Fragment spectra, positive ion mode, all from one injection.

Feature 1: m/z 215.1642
69.0702 21 C5H9+
81.0702 43 C6H9+
95.0857 71 C7H11+
105.0699 21 C8H9+
119.0853 40 C9H11+
133.1015 33 C10H13+
135.1171 18 C10H15+
137.1321 11 C10H17+
161.1326 100 C12H17+
179.1428 49 C12H19O+
Which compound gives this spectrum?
Ion C12H23O3+, likely [M+H]+ of C12H22O3; structure open. Confidence 0.84. RT = 4.1 min

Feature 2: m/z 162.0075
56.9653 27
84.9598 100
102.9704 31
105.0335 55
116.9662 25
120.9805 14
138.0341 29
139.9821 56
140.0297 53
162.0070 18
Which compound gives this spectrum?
Reads as inorganic or metal-containing ion. This scan alone may not settle the call. Confidence 0.78. RT = 4.2 min

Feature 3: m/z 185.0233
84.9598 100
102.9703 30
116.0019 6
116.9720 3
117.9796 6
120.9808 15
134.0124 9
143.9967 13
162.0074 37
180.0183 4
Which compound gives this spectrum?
Reads as calcium adduct ion (CaC5H9N2O3+). Confidence 0.93. RT = 4.1 min

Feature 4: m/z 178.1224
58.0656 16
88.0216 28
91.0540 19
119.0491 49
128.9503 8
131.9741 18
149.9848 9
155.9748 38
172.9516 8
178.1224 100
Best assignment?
Composition C11H16NO+; not identified further. RT = 4.3 min

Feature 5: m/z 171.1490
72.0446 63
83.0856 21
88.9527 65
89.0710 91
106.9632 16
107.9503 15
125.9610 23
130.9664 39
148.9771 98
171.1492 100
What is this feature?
Ion C9H19N2O+, likely [M+H]+ of C9H18N2O; structure open. RT = 4.1 min

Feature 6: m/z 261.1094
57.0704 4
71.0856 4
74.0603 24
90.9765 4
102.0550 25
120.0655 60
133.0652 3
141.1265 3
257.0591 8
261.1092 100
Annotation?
Composition C13H18NaO4+; not identified further. Another ion of the same compound would help confirm this. Much of the strong signal is not assigned to this ion. RT = 4.1 min

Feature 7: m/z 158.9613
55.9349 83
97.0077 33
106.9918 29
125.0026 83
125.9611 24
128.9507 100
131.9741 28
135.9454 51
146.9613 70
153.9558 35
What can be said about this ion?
Reads as inorganic or metal-containing ion. Confidence 0.80. RT = 4.2 min

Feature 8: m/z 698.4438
70.0654 69 C4H8N+
86.0964 8 C5H12N+
183.1493 52 C10H19N2O+
211.1442 100 C11H19N2O2+
251.1391 41 C13H19N2O3+
310.2108 55
364.2236 39
423.2970 15
463.2896 24
528.3369 21
Annotation?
Ion C33H60N7O9+, likely [M+H]+ of C33H59N7O9; structure open. Confidence 0.88. RT = 4.2 min

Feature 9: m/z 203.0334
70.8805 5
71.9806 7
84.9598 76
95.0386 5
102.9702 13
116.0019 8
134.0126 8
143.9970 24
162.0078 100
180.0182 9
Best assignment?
Reads as calcium adduct ion (CaC5H11N2O4+). Confidence 0.66. RT = 4.2 min

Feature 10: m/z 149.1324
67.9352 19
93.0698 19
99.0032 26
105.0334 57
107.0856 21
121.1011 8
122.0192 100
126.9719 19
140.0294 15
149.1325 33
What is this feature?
Best ion formula, uncertain: C11H17+. Much of the strong signal is not assigned to this ion. RT = 4.3 min

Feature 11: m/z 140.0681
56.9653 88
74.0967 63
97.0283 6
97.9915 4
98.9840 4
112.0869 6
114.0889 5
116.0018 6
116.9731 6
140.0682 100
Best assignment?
Unknown. RT = 4.3 min

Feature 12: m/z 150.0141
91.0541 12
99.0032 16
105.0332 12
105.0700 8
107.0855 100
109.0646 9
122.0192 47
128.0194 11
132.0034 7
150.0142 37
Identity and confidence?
Precursor loses CO to 122.0192. RT = 4.1 min

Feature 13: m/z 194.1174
58.0655 15 C3H8N+
107.0494 2 C7H7O+
135.0439 50 C8H7O2+
136.0477 1
138.0660 1
194.1175 100 C11H16NO2+ precursor
Annotation?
Tentatively (4-carboxyphenyl)methyl-trimethylazanium, C[N+](C)(C)Cc1ccc(C(=O)O)cc1 (C11H16NO2, [M]+). Confidence 0.57. RT = 4.2 min.
Ranked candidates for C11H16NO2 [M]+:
(4-carboxyphenyl)methyl-trimethylazanium, C[N+](C)(C)Cc1ccc(C(=O)O)cc1, p=0.57
(3-carboxyphenyl)methyl-trimethylazanium, C[N+](C)(C)Cc1cccc(C(=O)O)c1, p=0.06
none of these, p=0.37

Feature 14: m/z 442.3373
57.0339 5 C3H5O+
59.0496 100 C3H7O+
89.0599 3
91.9253 4
117.0908 43 C6H13O2+
127.9971 3
147.8951 3
175.1326 13 C9H19O3+
232.0716 3
425.3101 4
Identity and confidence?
Likely PPG (7), CC(O)COC(C)COC(C)COC(C)COC(C)COC(C)COC(C)CO (C21H44O8, [M+NH4]+). Likely class: Organooxygen compounds. Confidence 0.84. RT = 4.2 min.
Ranked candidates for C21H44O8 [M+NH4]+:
PPG (7), CC(O)COC(C)COC(C)COC(C)COC(C)COC(C)COC(C)CO, p=0.84
CC(O)COCC(C)OCC(C)OCC(C)OCC(C)OCC(C)OCC(C)O, p=0.03
none of these, p=0.13

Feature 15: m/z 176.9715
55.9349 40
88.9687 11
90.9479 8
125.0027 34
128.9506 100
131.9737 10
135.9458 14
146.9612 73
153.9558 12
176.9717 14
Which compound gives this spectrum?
Reads as inorganic or metal-containing ion. Confidence 0.80. RT = 4.3 min

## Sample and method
Organism: Homo sapiens
Acquired on: Q Exactive
Study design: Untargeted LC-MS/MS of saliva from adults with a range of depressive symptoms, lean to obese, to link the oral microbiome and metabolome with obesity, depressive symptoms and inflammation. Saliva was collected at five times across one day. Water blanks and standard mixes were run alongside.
Sample metadata: material: saliva; extract: 80% methanol; time: 10:00 h
Title: SEED - Saliva Dataset
